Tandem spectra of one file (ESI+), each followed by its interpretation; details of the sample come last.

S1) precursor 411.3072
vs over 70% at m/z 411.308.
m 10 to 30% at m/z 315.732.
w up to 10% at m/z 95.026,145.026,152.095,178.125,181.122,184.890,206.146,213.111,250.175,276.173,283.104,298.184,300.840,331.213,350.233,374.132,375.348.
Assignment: Best ion formula, uncertain: C22H44NaO5+. Another ion of the same compound would help confirm this. Retention time: 8.9 min.

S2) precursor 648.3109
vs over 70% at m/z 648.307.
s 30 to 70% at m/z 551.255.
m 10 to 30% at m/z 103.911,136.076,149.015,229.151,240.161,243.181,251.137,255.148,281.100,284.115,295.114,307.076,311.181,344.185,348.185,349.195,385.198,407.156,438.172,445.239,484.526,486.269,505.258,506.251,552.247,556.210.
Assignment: Best ion formula, uncertain: C31H43N7NaO7+. Another ion of the same compound would help confirm this. Retention time: 4.9 min.
Annotated peaks: m/z 648.307 C31H43N7NaO7+ precursor; m/z 552.247 C28H34N5O7+; m/z 255.148 C16H19N2O+; m/z 229.151 C9H22N2NaO3+; m/z 136.076 C8H10NO+

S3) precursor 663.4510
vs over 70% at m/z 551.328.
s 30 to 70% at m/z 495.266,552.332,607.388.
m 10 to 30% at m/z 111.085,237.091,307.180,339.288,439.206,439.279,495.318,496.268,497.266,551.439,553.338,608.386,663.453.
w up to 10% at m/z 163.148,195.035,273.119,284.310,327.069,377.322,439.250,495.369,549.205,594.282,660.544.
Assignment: [M+H]+ of C42H63O4P; best candidate, uncertain: Tris(2,4-di-tert-butylphenyl)phosphate, CC(C)(C)c1ccc(OP(=O)(Oc2ccc(C(C)(C)C)cc2C(C)(C)C)Oc2ccc(C(C)(C)C)cc2C(C)(C)C)c(C(C)(C)C)c1. Retention time: 9.1 min.
Possible structures for C42H63O4P [M+H]+ (probability): Tris(2,4-di-tert-butylphenyl)phosphate, CC(C)(C)c1ccc(OP(=O)(Oc2ccc(C(C)(C)C)cc2C(C)(C)C)Oc2ccc(C(C)(C)C)cc2C(C)(C)C)c(C(C)(C)C)c1: 0.50; tris(2,5-ditert-butylphenyl) phosphate, CC(C)(C)c1ccc(C(C)(C)C)c(OP(=O)(Oc2cc(C(C)(C)C)ccc2C(C)(C)C)Oc2cc(C(C)(C)C)ccc2C(C)(C)C)c1: 0.04; tris(3,5-ditert-butylphenyl) phosphate, CC(C)(C)c1cc(OP(=O)(Oc2cc(C(C)(C)C)cc(C(C)(C)C)c2)Oc2cc(C(C)(C)C)cc(C(C)(C)C)c2)cc(C(C)(C)C)c1: 0.03; tris(3,4-ditert-butylphenyl) phosphate, CC(C)(C)c1ccc(OP(=O)(Oc2ccc(C(C)(C)C)c(C(C)(C)C)c2)Oc2ccc(C(C)(C)C)c(C(C)(C)C)c2)cc1C(C)(C)C: 0.03; none of these: 0.40
Annotated peaks: m/z 663.453 C42H64O4P+ precursor; m/z 607.388 C38H56O4P+; m/z 551.328 C34H48O4P+; m/z 495.266 C30H40O4P+; m/z 377.322 C28H41+; m/z 163.148 C12H19+

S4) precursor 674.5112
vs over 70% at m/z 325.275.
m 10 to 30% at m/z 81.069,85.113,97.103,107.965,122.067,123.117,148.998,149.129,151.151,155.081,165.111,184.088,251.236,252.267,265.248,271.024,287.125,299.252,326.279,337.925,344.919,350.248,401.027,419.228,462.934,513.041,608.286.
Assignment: A weak lead: PE O-32:2, C37H72NO7P, [M+H]+. Retention time: 8.5 min.

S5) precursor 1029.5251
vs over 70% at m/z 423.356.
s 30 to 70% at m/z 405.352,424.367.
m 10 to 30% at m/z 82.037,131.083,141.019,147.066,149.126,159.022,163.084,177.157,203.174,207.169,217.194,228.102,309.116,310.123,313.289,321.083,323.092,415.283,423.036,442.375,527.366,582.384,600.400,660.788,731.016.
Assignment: Best ion formula, uncertain: C51H81O21+. A better scan would help confirm this. Some main peaks are unassigned, so the spectrum may be mixed. Retention time: 5.3 min.

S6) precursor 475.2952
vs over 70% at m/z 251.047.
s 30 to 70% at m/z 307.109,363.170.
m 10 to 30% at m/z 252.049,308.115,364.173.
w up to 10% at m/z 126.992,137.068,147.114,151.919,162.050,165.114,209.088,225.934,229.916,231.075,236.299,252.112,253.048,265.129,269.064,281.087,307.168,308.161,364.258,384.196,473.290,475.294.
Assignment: [M+H]+ of C28H43O4P; best candidate, uncertain: bis(2,4-ditert-butylphenyl) hydrogen phosphate, CC(C)(C)c1ccc(OP(=O)(O)Oc2ccc(C(C)(C)C)cc2C(C)(C)C)c(C(C)(C)C)c1. Class: Organic phosphoric acids and derivatives. Retention time: 8.3 min.
Possible structures for C28H43O4P [M+H]+ (probability): bis(2,4-ditert-butylphenyl) hydrogen phosphate, CC(C)(C)c1ccc(OP(=O)(O)Oc2ccc(C(C)(C)C)cc2C(C)(C)C)c(C(C)(C)C)c1: 0.66; none of these: 0.34
Annotated peaks: m/z 363.170 C20H28O4P+; m/z 307.109 C16H20O4P+; m/z 231.075 C10H16O4P+

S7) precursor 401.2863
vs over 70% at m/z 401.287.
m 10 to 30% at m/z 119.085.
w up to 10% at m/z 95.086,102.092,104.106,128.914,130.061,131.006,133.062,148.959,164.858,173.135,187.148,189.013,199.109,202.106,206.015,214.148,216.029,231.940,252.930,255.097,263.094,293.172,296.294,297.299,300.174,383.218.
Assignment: Low-mass fragments fit 119.085 C9H11+, 104.106 C5H14NO+, 95.086 C7H11+. Commonly read as 104.106 (choline), though other structures fit. Retention time: 6.8 min.

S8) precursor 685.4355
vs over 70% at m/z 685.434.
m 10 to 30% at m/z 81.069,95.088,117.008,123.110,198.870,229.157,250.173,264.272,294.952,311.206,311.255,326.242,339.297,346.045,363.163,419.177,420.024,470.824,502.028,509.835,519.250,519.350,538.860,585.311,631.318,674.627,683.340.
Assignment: Composition C42H63NaO4P+; not identified further. Another ion of the same compound would help confirm this. Some main peaks are unassigned, so the spectrum may be mixed. Retention time: 8.2 min.

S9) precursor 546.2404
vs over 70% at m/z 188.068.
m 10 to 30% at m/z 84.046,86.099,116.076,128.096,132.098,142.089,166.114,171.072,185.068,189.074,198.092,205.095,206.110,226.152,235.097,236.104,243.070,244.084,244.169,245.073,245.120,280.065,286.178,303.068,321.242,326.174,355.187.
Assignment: C22H36N5O11+; most likely C22H35N5O11 as [M+H]+. No structure assigned. Class: Polypeptides. A better scan would help confirm this. Retention time: 2.4 min.
Possible structures for C22H35N5O11 [M+H]+ (probability): CC(C)C(NC(=O)C(N)CC(=O)O)C(=O)N1CCCC1C(=O)NC(CO)C(=O)NC(CCC(=O)O)C(=O)O (in silico): 0.17; none of these: 0.83
Annotated peaks: m/z 355.187 C17H27N2O6+; m/z 326.174 C20H24NO3+; m/z 286.178 C18H24NO2+; m/z 245.073 C4H13N4O8+; m/z 244.169 C16H22NO+; m/z 226.152 C11H20N3O2+; m/z 205.095 C11H13N2O2+; m/z 198.092 C13H12NO+; m/z 189.074 C8H13O5+

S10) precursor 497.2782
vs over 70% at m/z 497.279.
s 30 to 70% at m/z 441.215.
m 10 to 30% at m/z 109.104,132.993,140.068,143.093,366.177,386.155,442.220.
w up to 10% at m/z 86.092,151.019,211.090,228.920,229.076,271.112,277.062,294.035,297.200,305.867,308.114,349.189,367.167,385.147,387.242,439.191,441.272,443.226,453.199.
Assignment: Best ion formula, uncertain: C28H43NaO4P+. Another ion of the same compound would help confirm this. Retention time: 8.3 min.

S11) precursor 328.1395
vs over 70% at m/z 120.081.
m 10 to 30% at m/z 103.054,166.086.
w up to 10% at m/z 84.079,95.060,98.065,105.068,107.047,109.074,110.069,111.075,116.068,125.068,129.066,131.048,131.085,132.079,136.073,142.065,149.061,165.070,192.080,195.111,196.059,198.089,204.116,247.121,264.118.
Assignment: Best ion formula, uncertain: C15H22NO7+. Class: Carboxylic acids and derivatives. Retention time: 0.7 min.
Annotated peaks: m/z 166.086 C9H12NO2+; m/z 149.061 C9H9O2+; m/z 132.079 C9H10N+; m/z 120.081 C8H10N+; m/z 103.054 C8H7+

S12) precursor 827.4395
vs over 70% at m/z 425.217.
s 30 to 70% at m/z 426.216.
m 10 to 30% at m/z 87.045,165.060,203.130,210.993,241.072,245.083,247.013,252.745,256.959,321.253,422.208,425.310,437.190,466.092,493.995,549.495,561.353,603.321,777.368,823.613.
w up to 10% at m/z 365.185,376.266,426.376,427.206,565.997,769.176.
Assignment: Best ion formula, uncertain: C40H68NaO16+. A better scan would help confirm this. Retention time: 7.9 min.
Annotated peaks: m/z 603.321 C26H51O15+; m/z 425.310 C21H45O8+; m/z 87.045 C4H7O2+

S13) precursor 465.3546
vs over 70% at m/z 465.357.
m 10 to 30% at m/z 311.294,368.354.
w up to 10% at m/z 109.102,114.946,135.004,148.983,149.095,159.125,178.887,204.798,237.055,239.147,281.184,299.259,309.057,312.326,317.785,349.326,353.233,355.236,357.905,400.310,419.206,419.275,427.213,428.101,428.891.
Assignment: Low-mass fragments fit 109.102 C8H13+. Retention time: 8.5 min.

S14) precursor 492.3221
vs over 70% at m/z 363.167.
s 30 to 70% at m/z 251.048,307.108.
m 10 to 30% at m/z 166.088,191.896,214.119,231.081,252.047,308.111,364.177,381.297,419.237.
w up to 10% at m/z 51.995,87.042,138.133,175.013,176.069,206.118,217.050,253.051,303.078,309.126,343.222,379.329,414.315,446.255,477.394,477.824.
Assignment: Best ion formula, uncertain: C28H47NO4P+. Another ion of the same compound would help confirm this. Retention time: 8.4 min.

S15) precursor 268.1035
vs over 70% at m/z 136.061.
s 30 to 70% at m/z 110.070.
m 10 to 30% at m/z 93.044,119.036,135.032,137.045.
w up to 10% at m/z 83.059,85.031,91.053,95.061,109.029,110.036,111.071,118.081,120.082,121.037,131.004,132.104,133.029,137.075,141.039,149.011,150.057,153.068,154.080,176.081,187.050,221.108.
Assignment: [M+H]+ of C10H13N5O4, probably Adenosine, Nc1ncnc2c1ncn2C1OC(CO)C(O)C1O. Retention time: 0.4 min.
Possible structures for C10H13N5O4 [M+H]+ (probability): Adenosine, Nc1ncnc2c1ncn2C1OC(CO)C(O)C1O: 0.77; Nc1nncc2c1ncn2C1(O)C(O)COC1CO: 0.04; none of these: 0.19
Annotated peaks: m/z 176.081 C9H10N3O+; m/z 137.045 C5H5N4O+; m/z 136.061 C5H6N5+ protonated adenine; m/z 110.070 C5H8N3+; m/z 109.029 C6H5O2+; m/z 95.061 C5H7N2+; m/z 93.044 C5H5N2+; m/z 91.053 C7H7+

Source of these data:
Species named by the depositors: Homo sapiens
Acquired on: maXis
Preparation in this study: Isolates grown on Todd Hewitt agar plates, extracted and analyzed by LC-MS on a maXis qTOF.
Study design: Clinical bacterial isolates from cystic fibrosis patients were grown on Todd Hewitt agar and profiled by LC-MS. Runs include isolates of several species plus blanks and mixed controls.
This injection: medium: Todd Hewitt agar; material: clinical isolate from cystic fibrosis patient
Project: CF Strains Todd Hewitt Agar
Keywords: Cystic fibrosis, bacterial isolates
